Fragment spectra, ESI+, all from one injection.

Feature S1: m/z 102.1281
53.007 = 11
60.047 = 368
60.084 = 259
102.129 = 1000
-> Best ion formula, uncertain: C6H16N+. RT = 67 s

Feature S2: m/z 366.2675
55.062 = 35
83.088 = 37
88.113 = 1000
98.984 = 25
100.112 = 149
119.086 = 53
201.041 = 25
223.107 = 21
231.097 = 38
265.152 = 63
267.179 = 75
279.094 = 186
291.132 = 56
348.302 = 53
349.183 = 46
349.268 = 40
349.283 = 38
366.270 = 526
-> Fragments with one fitting formula: 119.086 C9H11+, 100.112 C6H14N+, 88.113 C5H14N+. RT = 68 s

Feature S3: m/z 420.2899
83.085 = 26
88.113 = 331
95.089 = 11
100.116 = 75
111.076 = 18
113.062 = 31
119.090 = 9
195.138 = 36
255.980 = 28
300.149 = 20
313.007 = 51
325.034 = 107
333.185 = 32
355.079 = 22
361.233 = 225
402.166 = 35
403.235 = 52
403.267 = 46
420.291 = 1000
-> Precursor loses NH3 to 403.267. Fragments with one fitting formula: 88.113 C5H14N+, 83.085 C6H11+. RT = 68 s

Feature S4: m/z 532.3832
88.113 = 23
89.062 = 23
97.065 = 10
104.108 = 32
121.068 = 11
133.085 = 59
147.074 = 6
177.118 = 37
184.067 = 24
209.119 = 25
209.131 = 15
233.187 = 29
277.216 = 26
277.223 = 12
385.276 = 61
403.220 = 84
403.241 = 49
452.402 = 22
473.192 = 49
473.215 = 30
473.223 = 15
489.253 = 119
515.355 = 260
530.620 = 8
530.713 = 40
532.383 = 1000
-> Ion formula C28H54NO8+; adduct and structure open. This scan alone may not settle the call. RT = 69 s

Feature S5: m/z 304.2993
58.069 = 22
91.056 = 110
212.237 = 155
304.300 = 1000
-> Ion formula C21H38N+; adduct and structure open. This scan alone may not settle the call. Confidence 0.97. RT = 70 s.
Peak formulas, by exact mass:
- 304.300 C21H38N+ (precursor)
- 212.237 C14H30N+

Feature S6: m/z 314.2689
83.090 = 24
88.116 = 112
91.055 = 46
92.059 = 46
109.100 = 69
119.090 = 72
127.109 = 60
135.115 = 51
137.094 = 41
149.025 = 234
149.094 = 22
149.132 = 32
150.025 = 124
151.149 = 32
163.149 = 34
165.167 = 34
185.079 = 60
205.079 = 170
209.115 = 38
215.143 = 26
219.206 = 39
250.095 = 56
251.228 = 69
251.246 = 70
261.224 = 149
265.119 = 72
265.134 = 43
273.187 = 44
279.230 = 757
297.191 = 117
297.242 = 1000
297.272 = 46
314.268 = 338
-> Ion C18H36NO3+, likely [M+NH4]+ of C18H32O3; structure open. This scan alone may not settle the call. Confidence 0.86. RT = 70 s.
Peak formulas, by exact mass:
- 314.268 C18H36NO3+ (precursor)
- 297.242 C18H33O3+
- 279.230 C18H31O2+
- 91.055 C7H7+

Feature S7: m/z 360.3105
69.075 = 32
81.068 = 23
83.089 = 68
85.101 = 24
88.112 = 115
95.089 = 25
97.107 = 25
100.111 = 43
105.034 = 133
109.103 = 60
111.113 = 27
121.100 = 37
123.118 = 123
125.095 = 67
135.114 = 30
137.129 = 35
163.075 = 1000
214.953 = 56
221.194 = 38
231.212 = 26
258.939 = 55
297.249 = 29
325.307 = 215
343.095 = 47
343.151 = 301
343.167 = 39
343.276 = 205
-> Fragments with one fitting formula: 123.118 C9H15+, 88.112 C5H14N+. RT = 70 s

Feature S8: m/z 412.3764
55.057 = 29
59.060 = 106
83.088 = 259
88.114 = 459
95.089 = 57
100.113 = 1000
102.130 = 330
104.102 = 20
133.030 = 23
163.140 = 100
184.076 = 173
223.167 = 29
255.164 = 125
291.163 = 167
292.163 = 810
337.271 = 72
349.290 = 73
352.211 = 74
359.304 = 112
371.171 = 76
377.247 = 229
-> Best ion formula, uncertain: C25H50NO3+. RT = 70 s

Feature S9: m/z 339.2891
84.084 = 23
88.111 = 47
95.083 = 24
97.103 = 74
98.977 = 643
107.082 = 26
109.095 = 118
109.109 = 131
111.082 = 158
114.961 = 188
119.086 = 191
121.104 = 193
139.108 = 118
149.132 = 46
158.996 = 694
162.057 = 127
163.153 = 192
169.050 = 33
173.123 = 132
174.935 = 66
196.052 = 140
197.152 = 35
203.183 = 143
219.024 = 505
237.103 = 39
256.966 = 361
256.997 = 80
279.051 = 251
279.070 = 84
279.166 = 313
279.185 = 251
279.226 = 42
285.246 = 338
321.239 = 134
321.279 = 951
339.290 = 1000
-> Best ion formula, uncertain: C21H39O3+. RT = 72 s

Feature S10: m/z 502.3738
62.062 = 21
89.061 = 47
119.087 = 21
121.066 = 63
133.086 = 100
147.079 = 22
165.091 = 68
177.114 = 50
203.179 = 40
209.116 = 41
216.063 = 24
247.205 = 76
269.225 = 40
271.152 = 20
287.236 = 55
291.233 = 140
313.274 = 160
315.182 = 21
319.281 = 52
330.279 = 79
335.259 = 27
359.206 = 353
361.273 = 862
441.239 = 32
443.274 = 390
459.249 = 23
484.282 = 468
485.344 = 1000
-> Tentatively CCCCCCCCCc1ccc(OCCOCCOCCOCCOCCOCCO)cc1 or a related isomer (C27H48O7, [M+NH4]+). RT = 87 s

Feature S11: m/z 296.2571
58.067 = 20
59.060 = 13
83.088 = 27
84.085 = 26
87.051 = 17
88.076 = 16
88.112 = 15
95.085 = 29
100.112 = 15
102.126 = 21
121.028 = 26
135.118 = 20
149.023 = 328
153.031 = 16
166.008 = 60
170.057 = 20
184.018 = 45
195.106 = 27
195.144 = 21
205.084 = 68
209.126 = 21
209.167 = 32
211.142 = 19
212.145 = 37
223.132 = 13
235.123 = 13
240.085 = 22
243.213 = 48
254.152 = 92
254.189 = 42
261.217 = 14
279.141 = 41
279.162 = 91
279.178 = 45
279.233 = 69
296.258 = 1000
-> Best ion formula, uncertain: C18H34NO2+. RT = 88 s

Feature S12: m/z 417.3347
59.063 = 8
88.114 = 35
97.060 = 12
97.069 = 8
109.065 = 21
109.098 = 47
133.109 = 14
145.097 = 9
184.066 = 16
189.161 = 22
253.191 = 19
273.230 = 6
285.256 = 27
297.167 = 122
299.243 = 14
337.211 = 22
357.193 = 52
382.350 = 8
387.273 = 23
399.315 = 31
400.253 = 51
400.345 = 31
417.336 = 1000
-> Best ion formula, uncertain: C27H45O3+. This scan alone may not settle the call. RT = 93 s

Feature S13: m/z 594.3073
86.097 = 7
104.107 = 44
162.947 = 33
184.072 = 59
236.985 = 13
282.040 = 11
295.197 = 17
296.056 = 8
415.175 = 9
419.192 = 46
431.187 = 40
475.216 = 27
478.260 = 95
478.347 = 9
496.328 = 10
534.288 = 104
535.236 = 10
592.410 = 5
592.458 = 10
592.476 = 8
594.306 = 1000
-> Precursor loses C2H4O2 to 534.288. Fragments with one fitting formula: 104.107 C5H14NO+, 86.097 C5H12N+. Often a marker: 104.107 (choline); isomers are possible. RT = 97 s

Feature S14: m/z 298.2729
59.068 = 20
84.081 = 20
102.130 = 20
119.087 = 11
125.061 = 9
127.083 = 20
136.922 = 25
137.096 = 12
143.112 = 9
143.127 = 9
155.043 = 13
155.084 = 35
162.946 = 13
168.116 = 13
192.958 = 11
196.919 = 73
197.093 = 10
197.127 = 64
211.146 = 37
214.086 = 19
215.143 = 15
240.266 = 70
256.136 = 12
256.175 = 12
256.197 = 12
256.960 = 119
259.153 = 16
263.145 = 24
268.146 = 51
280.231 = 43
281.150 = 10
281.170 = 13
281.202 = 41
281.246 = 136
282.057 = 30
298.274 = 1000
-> Ion formula C18H36NO2+; adduct and structure open. RT = 103 s

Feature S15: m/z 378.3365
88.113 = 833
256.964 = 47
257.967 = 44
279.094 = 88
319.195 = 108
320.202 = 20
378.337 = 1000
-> Fragments with one fitting formula: 88.113 C5H14N+. Ranked ion formulas (unconfirmed): C24H44NO2+, score 0.66. Top candidate: [M+H]+ of C24H43NO2. RT = 104 s

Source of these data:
Organism: Mus musculus
Study design: Lipidomics of plasma, kidney, sciatic nerve and retina from control (db/m) and diabetic (db/db) mice. The study compares diabetic with control animals within each tissue to look at microvascular complications.
Genotype: db/db
Health: diabetic
Enos background: +/+
Material: plasma
Title: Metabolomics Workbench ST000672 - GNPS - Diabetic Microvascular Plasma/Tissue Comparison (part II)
